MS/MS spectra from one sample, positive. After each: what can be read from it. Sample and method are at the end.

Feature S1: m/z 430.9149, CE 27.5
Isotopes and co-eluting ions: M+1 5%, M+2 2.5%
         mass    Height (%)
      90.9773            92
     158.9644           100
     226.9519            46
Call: Probably not a sample metabolite as such: salt cluster ion, C6H6O12Na7+. RT = 20.5 min

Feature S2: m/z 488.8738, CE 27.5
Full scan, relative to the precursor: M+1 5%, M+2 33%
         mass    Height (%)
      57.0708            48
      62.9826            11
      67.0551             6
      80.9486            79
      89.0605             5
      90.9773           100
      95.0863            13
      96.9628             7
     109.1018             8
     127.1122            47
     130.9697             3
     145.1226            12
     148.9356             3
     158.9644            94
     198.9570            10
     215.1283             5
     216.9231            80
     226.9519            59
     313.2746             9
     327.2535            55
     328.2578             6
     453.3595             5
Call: Reads as inorganic or metal-containing ion. RT = 20.5 min

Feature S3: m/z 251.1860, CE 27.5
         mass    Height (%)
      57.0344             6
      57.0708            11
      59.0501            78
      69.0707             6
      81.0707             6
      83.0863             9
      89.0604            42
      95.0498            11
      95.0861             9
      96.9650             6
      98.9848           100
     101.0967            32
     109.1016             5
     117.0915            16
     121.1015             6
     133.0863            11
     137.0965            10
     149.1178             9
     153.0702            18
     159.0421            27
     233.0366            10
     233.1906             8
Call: Likely formula C12H26O5 ([M+H]+, ion C12H27O5+). The spectrum may be mixed. RT = 20.5 min.
Fragment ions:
  m/z 57.0344 C3H5O+
  m/z 57.0708 C4H9+
  m/z 59.0501 C3H7O+
  m/z 69.0707 C5H9+
  m/z 81.0707 C6H9+
  m/z 83.0863 C6H11+
  m/z 89.0604 C4H9O2+
  m/z 95.0498 C6H7O+
  m/z 95.0861 C7H11+
  m/z 101.0967 C6H13O+
  m/z 109.1016 C8H13+
  m/z 117.0915 C6H13O2+
  m/z 121.1015 C9H13+
  m/z 133.0863 C6H13O3+
  m/z 137.0965 C9H13O+
  m/z 149.1178 C7H17O3+

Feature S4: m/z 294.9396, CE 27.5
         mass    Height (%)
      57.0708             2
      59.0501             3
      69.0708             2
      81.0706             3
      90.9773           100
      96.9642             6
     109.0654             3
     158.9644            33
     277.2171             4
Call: Probably not a sample metabolite as such: salt cluster ion, C4O4F6Na3+. The spectrum may be mixed. RT = 20.5 min

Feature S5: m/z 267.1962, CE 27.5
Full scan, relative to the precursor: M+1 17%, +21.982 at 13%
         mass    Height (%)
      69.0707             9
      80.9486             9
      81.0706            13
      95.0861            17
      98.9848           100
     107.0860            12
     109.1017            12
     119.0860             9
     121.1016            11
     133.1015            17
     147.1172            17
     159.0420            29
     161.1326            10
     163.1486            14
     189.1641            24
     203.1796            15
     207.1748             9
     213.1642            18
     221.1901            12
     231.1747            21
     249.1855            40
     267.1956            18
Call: Ion formula C16H27O3+; adduct and structure open. RT = 20.5 min.
Fragment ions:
  m/z 69.0707 C5H9+
  m/z 81.0706 C6H9+
  m/z 95.0861 C7H11+
  m/z 107.0860 C8H11+
  m/z 109.1017 C8H13+
  m/z 119.0860 C9H11+
  m/z 121.1016 C9H13+
  m/z 133.1015 C10H13+
  m/z 147.1172 C11H15+
  m/z 161.1326 C12H17+
  m/z 163.1486 C12H19+
  m/z 189.1641 C14H21+ (loss of C2H6O3)
  m/z 203.1796 C15H23+ (loss of CH2O2 + H2O)
  m/z 207.1748 C14H23O+ (loss of C2H4O2)
  m/z 213.1642 C16H21+ (loss of 3 H2O)
  m/z 221.1901 C15H25O+ (loss of CH2O2)
  m/z 231.1747 C16H23O+ (loss of 2 H2O)
  m/z 249.1855 C16H25O2+ (loss of H2O)
  m/z 267.1956 C16H27O3+ precursor

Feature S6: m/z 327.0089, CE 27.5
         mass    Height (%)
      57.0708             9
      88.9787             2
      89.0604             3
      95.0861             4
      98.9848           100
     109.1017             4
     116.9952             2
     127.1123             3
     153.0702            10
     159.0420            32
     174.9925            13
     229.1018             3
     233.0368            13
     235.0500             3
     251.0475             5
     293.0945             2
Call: Ion formula probably C9H19Cl3O4P+. The spectrum may be mixed. RT = 20.5 min

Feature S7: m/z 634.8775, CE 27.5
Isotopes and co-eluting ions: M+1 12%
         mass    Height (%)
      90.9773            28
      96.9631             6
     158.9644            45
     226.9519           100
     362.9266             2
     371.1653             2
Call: Reads as inorganic or metal-containing ion. RT = 20.5 min

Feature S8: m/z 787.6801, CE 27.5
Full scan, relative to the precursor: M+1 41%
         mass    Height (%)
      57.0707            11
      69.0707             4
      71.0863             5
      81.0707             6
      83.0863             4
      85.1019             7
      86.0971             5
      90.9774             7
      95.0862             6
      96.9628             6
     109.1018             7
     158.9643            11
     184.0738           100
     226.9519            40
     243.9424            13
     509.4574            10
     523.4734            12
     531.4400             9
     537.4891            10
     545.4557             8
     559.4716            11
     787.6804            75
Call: Fragments with one fitting formula: 109.1018 C8H13+, 95.0862 C7H11+, 86.0971 C5H12N+, 85.1019 C6H13+. No formula scored well. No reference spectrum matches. RT = 20.6 min

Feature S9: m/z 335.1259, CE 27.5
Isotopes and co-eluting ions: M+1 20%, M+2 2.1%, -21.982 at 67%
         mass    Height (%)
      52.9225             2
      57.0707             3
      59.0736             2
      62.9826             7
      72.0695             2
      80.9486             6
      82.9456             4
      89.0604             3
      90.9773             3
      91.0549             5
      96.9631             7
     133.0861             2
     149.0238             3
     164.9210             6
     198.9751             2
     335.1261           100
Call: Ion formula C19H20NaO4+; adduct and structure open. This ion alone may not settle the call. RT = 20.6 min

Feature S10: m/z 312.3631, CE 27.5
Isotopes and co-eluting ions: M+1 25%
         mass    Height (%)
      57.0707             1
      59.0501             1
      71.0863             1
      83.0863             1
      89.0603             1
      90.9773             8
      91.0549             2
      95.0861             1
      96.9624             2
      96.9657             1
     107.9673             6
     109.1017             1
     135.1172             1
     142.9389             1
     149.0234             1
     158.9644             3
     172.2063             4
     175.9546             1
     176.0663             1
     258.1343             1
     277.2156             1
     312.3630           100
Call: Ion formula probably C21H46N+. A better scan would help confirm this. RT = 20.6 min

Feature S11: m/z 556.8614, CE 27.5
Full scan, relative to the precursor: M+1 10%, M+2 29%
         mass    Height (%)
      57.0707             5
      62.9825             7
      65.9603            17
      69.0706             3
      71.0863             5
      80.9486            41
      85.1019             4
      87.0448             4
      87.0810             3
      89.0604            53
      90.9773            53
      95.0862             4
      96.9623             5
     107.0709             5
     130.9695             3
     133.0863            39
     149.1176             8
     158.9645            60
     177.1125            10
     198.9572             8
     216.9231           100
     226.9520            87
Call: Reads as inorganic or metal-containing ion. RT = 20.6 min

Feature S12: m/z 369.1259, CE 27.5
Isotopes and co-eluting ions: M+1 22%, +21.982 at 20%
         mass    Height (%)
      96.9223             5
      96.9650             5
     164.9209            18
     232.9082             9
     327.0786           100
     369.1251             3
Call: Tentatively 2-Isopropylphenyl diphenyl phosphate, CC(C)c1ccccc1OP(=O)(Oc1ccccc1)Oc1ccccc1 (C21H21O4P, [M+H]+). Likely class: Organic phosphoric acids and derivatives. RT = 20.6 min.
Candidates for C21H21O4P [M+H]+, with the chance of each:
  2-Isopropylphenyl diphenyl phosphate, CC(C)c1ccccc1OP(=O)(Oc1ccccc1)Oc1ccccc1 (55%)
  diphenyl (4-propan-2-ylphenyl) phosphate, CC(C)c1ccc(OP(=O)(Oc2ccccc2)Oc2ccccc2)cc1 (16%)
  none of these (29%)
Fragment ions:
  m/z 327.0786 C18H16O4P+ (loss of C3H6)
  m/z 369.1251 C21H22O4P+ precursor

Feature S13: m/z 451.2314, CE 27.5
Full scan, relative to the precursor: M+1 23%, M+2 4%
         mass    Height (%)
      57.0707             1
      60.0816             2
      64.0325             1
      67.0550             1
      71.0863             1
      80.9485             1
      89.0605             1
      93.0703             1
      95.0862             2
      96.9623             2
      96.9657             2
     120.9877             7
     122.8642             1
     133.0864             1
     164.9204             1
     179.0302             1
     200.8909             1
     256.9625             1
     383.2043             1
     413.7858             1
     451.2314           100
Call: Ion formula C22H36NaO8+; adduct and structure open. This ion alone may not settle the call. RT = 20.6 min

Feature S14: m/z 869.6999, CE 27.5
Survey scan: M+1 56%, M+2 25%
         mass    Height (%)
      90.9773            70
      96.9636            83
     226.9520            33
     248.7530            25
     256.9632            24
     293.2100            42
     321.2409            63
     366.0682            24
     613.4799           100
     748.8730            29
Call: Ion formula C53H98KO6+; adduct and structure open. This ion alone may not settle the call. RT = 20.7 min

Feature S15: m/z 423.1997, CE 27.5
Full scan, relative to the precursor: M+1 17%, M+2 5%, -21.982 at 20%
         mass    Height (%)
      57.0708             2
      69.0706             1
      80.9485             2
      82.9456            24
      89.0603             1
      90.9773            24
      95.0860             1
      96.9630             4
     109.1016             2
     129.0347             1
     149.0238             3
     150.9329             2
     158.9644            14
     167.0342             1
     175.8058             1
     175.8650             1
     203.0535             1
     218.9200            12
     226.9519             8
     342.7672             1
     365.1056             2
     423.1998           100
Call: Ion formula C20H32NaO8+; adduct and structure open. This ion alone may not settle the call. RT = 20.7 min

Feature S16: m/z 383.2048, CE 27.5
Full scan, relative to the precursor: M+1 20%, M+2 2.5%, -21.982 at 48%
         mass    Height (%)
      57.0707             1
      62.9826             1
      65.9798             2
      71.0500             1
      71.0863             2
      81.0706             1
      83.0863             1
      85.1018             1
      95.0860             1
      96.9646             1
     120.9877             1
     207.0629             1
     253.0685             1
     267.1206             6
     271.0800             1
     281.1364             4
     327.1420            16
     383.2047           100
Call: Likely Tributyl citrate, CCCCOC(=O)CC(O)(CC(=O)OCCCC)C(=O)OCCCC (C18H32O7, [M+Na]+). RT = 20.7 min.
Candidates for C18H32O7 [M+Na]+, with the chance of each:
  Tributyl citrate, CCCCOC(=O)CC(O)(CC(=O)OCCCC)C(=O)OCCCC (88%)
  tris(2-methylpropyl) 2-hydroxypropane-1,2,3-tricarboxylate, CC(C)COC(=O)CC(O)(CC(=O)OCC(C)C)C(=O)OCC(C)C (6%)
  none of these (6%)
Fragment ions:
  m/z 57.0707 C4H9+
  m/z 71.0863 C5H11+
  m/z 81.0706 C6H9+
  m/z 95.0860 C7H11+
  m/z 207.0629 C9H12NaO4+
  m/z 253.0685 C10H14NaO6+
  m/z 267.1206 C12H20NaO5+
  m/z 281.1364 C13H22NaO5+
  m/z 327.1420 C14H24NaO7+ (loss of C4H8)
  m/z 383.2047 C18H32NaO7+ precursor

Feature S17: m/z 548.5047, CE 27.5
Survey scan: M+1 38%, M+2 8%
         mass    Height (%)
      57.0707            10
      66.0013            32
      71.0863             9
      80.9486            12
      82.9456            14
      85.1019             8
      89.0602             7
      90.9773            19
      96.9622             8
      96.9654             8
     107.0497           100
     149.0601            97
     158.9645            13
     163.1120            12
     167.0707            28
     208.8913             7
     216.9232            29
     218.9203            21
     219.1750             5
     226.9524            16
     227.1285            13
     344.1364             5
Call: Ion formula probably C35H66NO3+. The call may need more than this one scan. RT = 20.7 min.
Candidates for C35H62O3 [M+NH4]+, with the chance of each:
  docosyl 3-(3-tert-butyl-4-hydroxyphenyl)propanoate, CCCCCCCCCCCCCCCCCCCCCCOC(=O)CCc1ccc(O)c(C(C)(C)C)c1 (24%)
  Irganox 1076, CCCCCCCCCCCCCCCCCCOC(=O)CCc1cc(C(C)(C)C)c(O)c(C(C)(C)C)c1 (10%)
  octadecyl 3-(2,5-ditert-butyl-4-hydroxyphenyl)propanoate, CCCCCCCCCCCCCCCCCCOC(=O)CCc1cc(C(C)(C)C)c(O)cc1C(C)(C)C (3%)
  none of these (63%)
Fragment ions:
  m/z 57.0707 C4H9+
  m/z 71.0863 C5H11+
  m/z 85.1019 C6H13+
  m/z 107.0497 C7H7O+
  m/z 149.0601 C9H9O2+
  m/z 163.1120 C11H15O+
  m/z 167.0707 C9H11O3+
  m/z 219.1750 C15H23O+

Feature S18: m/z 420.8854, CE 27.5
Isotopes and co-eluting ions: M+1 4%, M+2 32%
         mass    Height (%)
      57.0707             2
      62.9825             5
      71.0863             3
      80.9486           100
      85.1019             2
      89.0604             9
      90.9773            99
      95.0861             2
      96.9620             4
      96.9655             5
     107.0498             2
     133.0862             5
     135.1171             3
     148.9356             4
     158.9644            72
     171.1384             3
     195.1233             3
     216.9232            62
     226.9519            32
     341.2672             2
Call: Reads as inorganic or metal-containing ion. RT = 20.8 min

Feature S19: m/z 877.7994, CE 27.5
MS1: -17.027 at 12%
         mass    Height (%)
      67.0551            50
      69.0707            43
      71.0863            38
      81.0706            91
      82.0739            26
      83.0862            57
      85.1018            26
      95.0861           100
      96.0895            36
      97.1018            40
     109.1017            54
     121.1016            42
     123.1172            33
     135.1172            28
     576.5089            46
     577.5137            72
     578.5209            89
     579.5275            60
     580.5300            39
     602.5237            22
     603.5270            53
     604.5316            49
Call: Ion formula probably C54H105N2O6+. This ion alone may not settle the call. RT = 20.8 min.
Fragment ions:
  m/z 67.0551 C5H7+
  m/z 69.0707 C5H9+
  m/z 71.0863 C5H11+
  m/z 81.0706 C6H9+
  m/z 83.0862 C6H11+
  m/z 85.1018 C6H13+
  m/z 95.0861 C7H11+
  m/z 97.1018 C7H13+
  m/z 109.1017 C8H13+
  m/z 121.1016 C9H13+
  m/z 123.1172 C9H15+
  m/z 135.1172 C10H15+
  m/z 604.5316 C38H70NO4+

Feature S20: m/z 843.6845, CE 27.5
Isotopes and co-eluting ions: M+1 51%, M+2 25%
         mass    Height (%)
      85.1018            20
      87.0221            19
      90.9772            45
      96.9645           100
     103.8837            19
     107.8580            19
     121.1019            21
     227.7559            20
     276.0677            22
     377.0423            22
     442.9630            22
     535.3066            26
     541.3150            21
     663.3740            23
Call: Ion formula C51H96KO6+; adduct and structure open. This ion alone may not settle the call. Some main peaks are unassigned, so the spectrum may be mixed. RT = 20.9 min

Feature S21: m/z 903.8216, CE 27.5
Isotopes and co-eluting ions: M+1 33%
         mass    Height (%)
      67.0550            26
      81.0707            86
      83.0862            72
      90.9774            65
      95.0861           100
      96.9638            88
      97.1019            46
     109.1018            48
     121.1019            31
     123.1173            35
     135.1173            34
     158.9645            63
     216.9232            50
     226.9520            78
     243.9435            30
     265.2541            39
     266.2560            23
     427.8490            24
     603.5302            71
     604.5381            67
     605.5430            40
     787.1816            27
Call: Fragments with one fitting formula: 135.1173 C10H15+, 123.1173 C9H15+, 121.1019 C9H13+, 109.1018 C8H13+, 97.1019 C7H13+, 95.0861 C7H11+, 83.0862 C6H11+, 81.0707 C6H9+, 67.0550 C5H7+. No formula scored well. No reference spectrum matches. RT = 20.9 min

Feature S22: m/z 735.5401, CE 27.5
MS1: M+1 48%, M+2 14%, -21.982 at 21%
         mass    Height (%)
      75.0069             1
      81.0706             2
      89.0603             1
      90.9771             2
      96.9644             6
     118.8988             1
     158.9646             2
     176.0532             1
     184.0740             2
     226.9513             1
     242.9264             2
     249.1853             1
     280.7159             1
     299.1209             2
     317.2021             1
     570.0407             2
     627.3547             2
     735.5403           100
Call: Fragments with one fitting formula: 89.0603 C4H9O2+, 81.0706 C6H9+. Possible markers: 89.0603 (polyethylene glycol unit). No formula scored well. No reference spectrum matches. RT = 20.9 min

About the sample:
Organism or sample type: Homo sapiens
Instrument: Thermo Q Exactive Orbitrap
Clinical group: healthy
Extract: acetonitrile phase (polar lipids)
Material: adipose tissue
Sample: sample source: Abdominal WAT; extraction phase: ACN; chromatography: Reversed phase; Thermo Accucore C18 (150 x 2.1mm,2.6um)
Study: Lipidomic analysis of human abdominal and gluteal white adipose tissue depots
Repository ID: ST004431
